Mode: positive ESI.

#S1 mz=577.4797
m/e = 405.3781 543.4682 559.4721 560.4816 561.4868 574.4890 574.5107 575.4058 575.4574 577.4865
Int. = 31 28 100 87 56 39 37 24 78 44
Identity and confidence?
Ion formula probably C36H65O5+. Much of the strong signal is not assigned to this ion. Retention 6.1 min.

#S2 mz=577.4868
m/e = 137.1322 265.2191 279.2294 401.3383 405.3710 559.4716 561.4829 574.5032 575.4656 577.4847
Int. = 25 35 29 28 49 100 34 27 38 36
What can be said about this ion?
Ion formula probably C36H65O5+. A better scan would help confirm this. Estimated probability 0.74. Retention 6.1 min.
Annotated peaks: m/z 137.1322 C10H17+; m/z 265.2191 C17H29O2+; m/z 279.2294 C18H31O2+; m/z 401.3383 C27H45O2+; m/z 405.3710 C27H49O2+; m/z 559.4716 C36H63O4+ (loss of H2O); m/z 577.4847 C36H65O5+ precursor

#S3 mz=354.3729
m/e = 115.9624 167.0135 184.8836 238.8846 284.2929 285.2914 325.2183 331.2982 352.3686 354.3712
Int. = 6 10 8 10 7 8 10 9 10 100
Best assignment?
Ion formula probably C23H48NO+. A better scan would help confirm this. Retention 6.2 min.

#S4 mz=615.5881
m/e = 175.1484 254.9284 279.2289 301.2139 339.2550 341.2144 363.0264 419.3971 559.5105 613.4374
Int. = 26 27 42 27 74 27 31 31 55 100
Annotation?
Ion formula probably C38H76N2NaO2+. Another ion of the same compound would help confirm this. Much of the strong signal is not assigned to this ion. Retention 6.2 min.

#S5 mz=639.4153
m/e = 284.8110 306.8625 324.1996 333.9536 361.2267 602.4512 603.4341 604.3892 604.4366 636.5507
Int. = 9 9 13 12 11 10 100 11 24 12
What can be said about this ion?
Losses from the precursor: HCl to 603.4341. No formula scored well. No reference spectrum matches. Retention 6.2 min.

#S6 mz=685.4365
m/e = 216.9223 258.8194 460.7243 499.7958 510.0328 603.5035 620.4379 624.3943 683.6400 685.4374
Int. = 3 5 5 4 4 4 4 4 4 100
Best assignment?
The ion is C42H63NaO4P+. Another ion of the same compound would help confirm this. Retention 6.3 min.

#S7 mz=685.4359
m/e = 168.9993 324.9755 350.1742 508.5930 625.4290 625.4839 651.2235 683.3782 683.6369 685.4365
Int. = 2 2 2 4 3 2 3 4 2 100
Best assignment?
The ion is C42H63NaO4P+. Another ion of the same compound would help confirm this. Retention 6.3 min.

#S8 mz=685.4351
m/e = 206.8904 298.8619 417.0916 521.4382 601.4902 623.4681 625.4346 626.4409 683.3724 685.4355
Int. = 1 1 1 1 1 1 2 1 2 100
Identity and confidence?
The ion is C42H63NaO4P+. Another ion of the same compound would help confirm this. Retention 6.3 min.

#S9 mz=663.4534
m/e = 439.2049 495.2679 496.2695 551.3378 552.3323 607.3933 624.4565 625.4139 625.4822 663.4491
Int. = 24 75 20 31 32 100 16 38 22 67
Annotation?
Likely formula C42H63O4P ([M+H]+, ion C42H64O4P+). Likely class: Organic phosphoric acids and derivatives. Estimated probability 0.80. Retention 6.3 min.
Annotated peaks: m/z 439.2049 C26H32O4P+; m/z 495.2679 C30H40O4P+; m/z 607.3933 C38H56O4P+ (loss of C4H8); m/z 663.4491 C42H64O4P+ precursor
Possible structures for C42H63O4P [M+H]+ (probability): Tris(2,4-di-tert-butylphenyl)phosphate, CC(C)(C)c1ccc(OP(=O)(Oc2ccc(C(C)(C)C)cc2C(C)(C)C)Oc2ccc(C(C)(C)C)cc2C(C)(C)C)c(C(C)(C)C)c1, p=23%; tris(2,6-ditert-butylphenyl) phosphate, CC(C)(C)c1cccc(C(C)(C)C)c1OP(=O)(Oc1c(C(C)(C)C)cccc1C(C)(C)C)Oc1c(C(C)(C)C)cccc1C(C)(C)C, p=4%; CC(C)(C)c1cc(OP(=O)(Oc2ccc(C(C)(C)C)cc2C(C)(C)C)Oc2ccc(C(C)(C)C)cc2C(C)(C)C)cc(C(C)(C)C)c1, p=4%; not listed, p=69%

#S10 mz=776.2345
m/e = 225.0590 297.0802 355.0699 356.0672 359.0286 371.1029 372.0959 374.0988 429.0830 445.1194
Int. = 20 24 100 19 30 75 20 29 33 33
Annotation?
Reads as siloxane background ion. A better scan would help confirm this. Estimated probability 0.93. Retention 6.4 min.

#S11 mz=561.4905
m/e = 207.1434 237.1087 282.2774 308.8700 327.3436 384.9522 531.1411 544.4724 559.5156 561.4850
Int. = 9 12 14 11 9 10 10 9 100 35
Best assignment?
Ion formula probably C36H65O4+. A better scan would help confirm this. Much of the strong signal is not assigned to this ion. Retention 6.5 min.

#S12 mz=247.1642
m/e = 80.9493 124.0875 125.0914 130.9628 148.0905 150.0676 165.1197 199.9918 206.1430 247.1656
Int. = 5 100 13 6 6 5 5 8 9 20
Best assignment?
Ion formula probably C12H19N6+. A better scan would help confirm this. Estimated probability 0.88. Retention 6.6 min.
Annotated peaks: m/z 124.0875 C6H10N3+; m/z 247.1656 C12H19N6+ precursor

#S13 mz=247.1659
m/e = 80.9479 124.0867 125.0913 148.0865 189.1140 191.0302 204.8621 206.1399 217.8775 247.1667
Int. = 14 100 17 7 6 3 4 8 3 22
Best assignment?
Ion formula probably C12H19N6+. A better scan would help confirm this. Estimated probability 0.83. Retention 6.7 min.
Annotated peaks: m/z 124.0867 C6H10N3+; m/z 148.0865 C8H10N3+ (loss of C4H9N3); m/z 189.1140 C10H13N4+ (loss of C2H6N2); m/z 206.1399 C10H16N5+ (loss of C2H3N); m/z 247.1667 C12H19N6+ precursor

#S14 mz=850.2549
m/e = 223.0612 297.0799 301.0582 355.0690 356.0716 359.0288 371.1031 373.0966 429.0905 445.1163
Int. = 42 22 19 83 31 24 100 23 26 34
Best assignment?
Reads as siloxane background ion. A better scan would help confirm this. Estimated probability 0.93. Retention 6.8 min.

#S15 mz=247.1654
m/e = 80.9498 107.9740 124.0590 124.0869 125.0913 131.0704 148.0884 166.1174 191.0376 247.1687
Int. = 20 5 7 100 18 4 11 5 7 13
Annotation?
Ion formula probably C12H19N6+. A better scan would help confirm this. Estimated probability 0.90. Retention 7.0 min.
Annotated peaks: m/z 124.0869 C6H10N3+; m/z 148.0884 C8H10N3+ (loss of C4H9N3); m/z 247.1687 C12H19N6+ precursor

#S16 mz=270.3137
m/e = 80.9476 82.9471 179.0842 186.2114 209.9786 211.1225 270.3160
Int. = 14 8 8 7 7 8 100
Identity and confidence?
Ion formula probably C18H40N+. A better scan would help confirm this. Retention 7.0 min.

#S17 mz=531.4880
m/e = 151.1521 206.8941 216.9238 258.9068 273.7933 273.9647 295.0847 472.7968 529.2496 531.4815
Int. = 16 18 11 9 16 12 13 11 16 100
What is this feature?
The ion is C32H64N2NaO2+. Another ion of the same compound would help confirm this. Retention 7.0 min.

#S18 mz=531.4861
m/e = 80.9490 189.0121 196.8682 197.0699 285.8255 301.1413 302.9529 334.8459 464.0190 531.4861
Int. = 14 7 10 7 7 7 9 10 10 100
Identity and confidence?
The ion is C32H64N2NaO2+. Another ion of the same compound would help confirm this. Retention 7.1 min.

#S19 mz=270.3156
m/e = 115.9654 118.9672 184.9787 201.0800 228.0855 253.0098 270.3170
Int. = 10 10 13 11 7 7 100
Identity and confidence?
Ion formula probably C18H40N+. Retention 7.1 min.

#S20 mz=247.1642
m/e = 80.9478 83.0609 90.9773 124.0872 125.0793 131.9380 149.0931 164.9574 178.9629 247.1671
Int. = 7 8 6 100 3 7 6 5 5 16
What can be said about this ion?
Ion formula probably C12H19N6+. A better scan would help confirm this. Estimated probability 0.85. Retention 7.2 min.
Annotated peaks: m/z 83.0609 C4H7N2+; m/z 124.0872 C6H10N3+; m/z 247.1671 C12H19N6+ precursor

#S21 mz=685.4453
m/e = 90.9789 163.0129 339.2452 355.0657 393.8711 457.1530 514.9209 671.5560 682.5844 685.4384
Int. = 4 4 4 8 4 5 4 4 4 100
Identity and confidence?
Reads as siloxane background ion. A better scan would help confirm this. Estimated probability 0.77. Retention 7.2 min.

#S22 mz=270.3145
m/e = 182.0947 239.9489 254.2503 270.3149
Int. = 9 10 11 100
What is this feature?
Ion formula probably C18H40N+. Retention 7.2 min.

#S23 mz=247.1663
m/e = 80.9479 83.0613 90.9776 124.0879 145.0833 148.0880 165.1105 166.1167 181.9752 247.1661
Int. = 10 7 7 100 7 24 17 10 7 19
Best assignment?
Ion formula probably C12H19N6+. A better scan would help confirm this. Estimated probability 0.89. Retention 7.3 min.
Annotated peaks: m/z 83.0613 C4H7N2+; m/z 124.0879 C6H10N3+; m/z 148.0880 C8H10N3+ (loss of C4H9N3); m/z 247.1661 C12H19N6+ precursor

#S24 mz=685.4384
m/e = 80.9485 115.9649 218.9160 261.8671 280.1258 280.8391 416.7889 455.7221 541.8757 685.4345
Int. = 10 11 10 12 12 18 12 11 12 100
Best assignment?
Reads as siloxane background ion. A better scan would help confirm this. Estimated probability 0.92. Retention 7.3 min.

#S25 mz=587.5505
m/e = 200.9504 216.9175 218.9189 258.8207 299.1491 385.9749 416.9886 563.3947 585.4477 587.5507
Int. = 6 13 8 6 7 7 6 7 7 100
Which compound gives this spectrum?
The ion is C36H72N2NaO2+. Another ion of the same compound would help confirm this. Retention 7.4 min.

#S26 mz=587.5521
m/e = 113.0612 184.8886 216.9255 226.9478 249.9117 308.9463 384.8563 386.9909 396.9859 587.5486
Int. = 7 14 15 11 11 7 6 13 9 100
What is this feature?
The ion is C36H72N2NaO2+. Another ion of the same compound would help confirm this. Retention 7.4 min.

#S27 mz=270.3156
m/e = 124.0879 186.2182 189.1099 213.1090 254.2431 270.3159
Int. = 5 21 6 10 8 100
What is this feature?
Ion formula probably C18H40N+. Retention 7.5 min.

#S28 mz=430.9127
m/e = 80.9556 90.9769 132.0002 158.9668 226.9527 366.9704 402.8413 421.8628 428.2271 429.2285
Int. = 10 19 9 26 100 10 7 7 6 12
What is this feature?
Reads as inorganic or metal-containing ion. Estimated probability 0.80. Retention 7.5 min.

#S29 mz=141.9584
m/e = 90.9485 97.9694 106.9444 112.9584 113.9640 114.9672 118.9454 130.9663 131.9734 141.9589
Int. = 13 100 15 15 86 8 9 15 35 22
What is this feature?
Reads as inorganic or metal-containing ion. Estimated probability 0.80. Retention 7.6 min.

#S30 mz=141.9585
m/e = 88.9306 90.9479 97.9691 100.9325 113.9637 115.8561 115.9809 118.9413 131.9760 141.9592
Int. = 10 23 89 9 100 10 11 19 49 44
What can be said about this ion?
Reads as inorganic or metal-containing ion. Estimated probability 0.80. Retention 7.6 min.

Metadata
Sample origin: Homo sapiens
Instrument: maXis
Study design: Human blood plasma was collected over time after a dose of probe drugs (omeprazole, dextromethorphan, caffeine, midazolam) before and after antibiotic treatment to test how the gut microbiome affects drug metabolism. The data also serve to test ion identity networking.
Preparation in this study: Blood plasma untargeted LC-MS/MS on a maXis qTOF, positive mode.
Clinical group: after antibiotics
Method: LC-MS/MS positive mode maXis
Treatment: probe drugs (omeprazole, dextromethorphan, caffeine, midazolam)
Material: blood plasma
Time: 300 min after dosing
Study: INN - Drug Metabolism Blood
Tags: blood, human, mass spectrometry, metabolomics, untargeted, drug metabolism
